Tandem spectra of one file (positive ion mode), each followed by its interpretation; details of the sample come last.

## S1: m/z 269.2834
m/z 55.055=72(C4H7+) 57.070=37(C4H9+) 69.070=100(C5H9+) 69.954=4 71.086=23(C5H11+ (C13H26O lost)) 83.086=56(C6H11+ (C12H26O lost)) 85.101=10(C6H13+ (C12H24O lost)) 97.101=38(C7H13+ (C11H24O lost)) 111.117=8(C8H15+ (C10H22O lost)).
A weak lead: FOH 18:1, C18H36O, [M+H]+. (p = 0.58).

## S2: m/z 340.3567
m/z 55.055=3(C4H7+) 57.070=17(C4H9+) 67.055=1(C5H7+) 69.070=10(C5H9+) 69.077=3 71.086=8(C5H11+) 74.060=7(C3H8NO+) 83.085=3(C6H11+) 88.076=22(C4H10NO+) 102.091=11(C5H12NO+) 116.107=4(C6H14NO+) 195.104=1 340.357=100(C22H46NO+ (precursor)).
Tentatively Docosanamide, CCCCCCCCCCCCCCCCCCCCCC(N)=O or a related isomer (C22H45NO, [M+H]+). Class: Fatty Acyls. (p = 0.64).
Chance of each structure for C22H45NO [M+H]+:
- Docosanamide, CCCCCCCCCCCCCCCCCCCCCC(N)=O, p=0.64
- not listed, p=0.36

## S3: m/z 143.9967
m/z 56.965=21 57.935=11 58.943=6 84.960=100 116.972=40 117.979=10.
Reads as inorganic or metal-containing ion. (p = 0.80).

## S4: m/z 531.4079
m/z 55.018=10(C3H3O+) 57.070=33(C4H9+) 58.995=11(C2H3S+) 62.990=5(CH3OS+) 69.070=6(C5H9+) 69.078=6 71.086=25(C5H11+) 73.029=29(C3H5O2+) 77.006=20(C2H5OS+) 85.101=14(C6H13+) 105.001=100(C3H5O2S+).
[M+H]+ of C30H58O5S; probably CCCCCCCCCCCCOC(=O)CCSCCC(=O)OCCCCCCC(O)CCCCC or a near isomer. Class: Carboxylic acids and derivatives. (p = 0.86).
Chance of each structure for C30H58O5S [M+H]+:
- Didodecyl 3,3'-sulphinylbispropionate, CCCCCCCCCCCCOC(=O)CC[S+]([O-])CCC(=O)OCCCCCCCCCCCC, p=0.30
- CCCCCCCCCCCCOC(=O)CCSCCC(=O)OCCCCCCC(O)CCCCC, p=0.05
- CCCCCCCCCCCCOC(=O)CCSCC(O)C(=O)OCCCCCCCCCCCC, p=0.04
- CC(C)CCCCCCCCCOC(=O)CC[S+]([O-])CCC(=O)OCCCCCCCCCC(C)C (in silico), p=0.03
- CCCCCCCCCCCCOC(=O)CCSCCC(=O)OCCCCCCCCCCCCO (in silico), p=0.03
- not listed, p=0.55

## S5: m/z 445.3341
m/z 55.018=100(C3H3O+) 89.006=19(C3H5OS+) 115.021=20(C5H7OS+) 119.016=5(C4H7O2S+) 143.016=60(C6H7O2S+).
[M+H]+ of C25H48O4S; probably methyl 3-(3-octadecoxy-3-oxopropyl)sulfanylpropanoate, CCCCCCCCCCCCCCCCCCOC(=O)CCSCCC(=O)OC or a near isomer. Class: Carboxylic acids and derivatives. (p = 0.76).
Chance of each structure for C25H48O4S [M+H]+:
- methyl 3-(3-octadecoxy-3-oxopropyl)sulfanylpropanoate, CCCCCCCCCCCCCCCCCCOC(=O)CCSCCC(=O)OC, p=0.76
- not listed, p=0.24

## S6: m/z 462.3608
m/z 55.018=100(C3H3O+) 68.951=26 68.959=26 89.006=19(C3H5OS+) 115.021=23(C5H7OS+) 143.016=95(C6H7O2S+).
Best ion formula, uncertain: C25H52NO4S+. (p = 0.60).
Chance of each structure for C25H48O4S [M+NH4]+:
- methyl 3-(3-octadecoxy-3-oxopropyl)sulfanylpropanoate, CCCCCCCCCCCCCCCCCCOC(=O)CCSCCC(=O)OC, p=0.50
- not listed, p=0.50

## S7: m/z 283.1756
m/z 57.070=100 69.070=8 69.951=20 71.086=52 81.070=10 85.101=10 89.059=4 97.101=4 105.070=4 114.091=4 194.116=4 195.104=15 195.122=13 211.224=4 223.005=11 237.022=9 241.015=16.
Fragments with one fitting formula: 85.101 C6H13+, 81.070 C6H9+, 71.086 C5H11+, 69.070 C5H9+, 57.070 C4H9+. Candidate ion formulas, none certain: C12H27O7+, score 0.36. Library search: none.

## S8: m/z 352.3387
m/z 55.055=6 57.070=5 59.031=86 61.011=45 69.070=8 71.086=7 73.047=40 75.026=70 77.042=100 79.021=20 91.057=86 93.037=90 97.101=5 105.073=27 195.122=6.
Fragments with one fitting formula: 97.101 C7H13+, 71.086 C5H11+, 69.070 C5H9+, 55.055 C4H7+. Formula: undetermined. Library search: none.

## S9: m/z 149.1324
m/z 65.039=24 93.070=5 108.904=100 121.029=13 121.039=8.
Best ion formula, uncertain: C11H17+. The call may need more than this one scan. Much of the strong signal is not assigned to this ion.

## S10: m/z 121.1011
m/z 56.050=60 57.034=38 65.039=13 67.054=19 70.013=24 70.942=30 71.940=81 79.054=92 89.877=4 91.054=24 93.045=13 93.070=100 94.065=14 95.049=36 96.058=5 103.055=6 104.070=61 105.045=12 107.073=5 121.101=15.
The ion is C9H13+. Much of the strong signal is not assigned to this ion.

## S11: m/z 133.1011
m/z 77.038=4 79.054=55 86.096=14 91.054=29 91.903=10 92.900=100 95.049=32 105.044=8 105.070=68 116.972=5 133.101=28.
Neutral losses: C2H4 to 105.070, C3H6 to 91.054. Fragments with one fitting formula: 105.070 C8H9+, 91.054 C7H7+, 79.054 C6H7+. Formula: undetermined. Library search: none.

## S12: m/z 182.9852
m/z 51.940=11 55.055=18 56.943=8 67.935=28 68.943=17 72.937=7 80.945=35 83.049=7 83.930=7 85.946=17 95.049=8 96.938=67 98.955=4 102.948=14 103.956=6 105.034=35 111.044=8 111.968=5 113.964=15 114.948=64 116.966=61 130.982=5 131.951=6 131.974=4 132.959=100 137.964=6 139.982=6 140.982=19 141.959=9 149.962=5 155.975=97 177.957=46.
Reads as inorganic or metal-containing ion. (p = 0.80).

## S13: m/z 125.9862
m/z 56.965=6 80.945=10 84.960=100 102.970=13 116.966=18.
Likely calcium adduct ion: CaC3H4NO2+. (p = 0.65).

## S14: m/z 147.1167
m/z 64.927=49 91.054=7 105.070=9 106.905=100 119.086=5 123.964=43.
Best ion formula, uncertain: C11H15+. The call may need more than this one scan. Much of the strong signal is not assigned to this ion.

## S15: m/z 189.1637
m/z 55.055=4(C4H7+ (C10H14 lost)) 67.054=20(C5H7+ (C9H14 lost)) 72.937=18 75.026=9 79.054=22(C6H7+ (C8H14 lost)) 81.070=29(C6H9+ (C8H12 lost)) 88.021=4 90.948=5 91.054=27(C7H7+ (C7H14 lost)) 93.036=15 93.070=25(C7H9+ (C7H12 lost)) 95.085=46(C7H11+ (C7H10 lost)) 105.070=33(C8H9+ (C6H12 lost)) 106.905=100 107.086=34(C8H11+ (C6H10 lost)) 119.086=20(C9H11+ (C5H10 lost)) 121.101=6(C9H13+ (C5H8 lost)) 130.979=10 133.101=35(C10H13+ (C4H8 lost)) 146.974=5 147.116=16(C11H15+ (C3H6 lost)) 147.931=13 148.989=11 189.164=78(C14H21+ (precursor)).
The ion is C14H21+. (p = 1.00).
